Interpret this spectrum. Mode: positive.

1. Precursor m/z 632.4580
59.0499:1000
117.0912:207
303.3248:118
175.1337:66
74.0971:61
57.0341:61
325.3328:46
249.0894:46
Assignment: Ion C30H66NO12+, likely [M+NH4]+ of C30H62O12; structure open. Estimated probability 0.75. RT = 3.6 min.
Possible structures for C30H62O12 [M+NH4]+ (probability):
- CC(O)COC(C)COC(C)COCC(COCC(C)OCC(C)OCC(C)O)OCC(C)OCC(C)OCC(C)O (13%)
- CC(O)COC(C)COC(C)COC(C)COC(C)COC(C)COC(C)COC(C)COC(C)COC(CO)CO (in silico) (5%)
- CC(O)COC(C)COC(C)COC(COCC(C)OCC(C)OC(C)CO)COCC(C)OCC(C)OC(C)CO (3%)
- not listed (79%)
Peak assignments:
- 57.0341 = C3H5O+
- 59.0499 = C3H7O+
- 117.0912 = C6H13O2+
- 175.1337 = C9H19O3+

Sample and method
Source: Bacillus subtilis
Study design: Bacillus subtilis was exposed to the antibiotics sulfamethoxazole and sulfadimethoxine and the pesticide asulam to look for biotransformation products. Chemical proportionality analysis was used to link parent compounds to their metabolites. Controls without xenobiotic were run alongside.
Treatment: asulam
Study: ChemProp2-Xenobiotic Metabolism
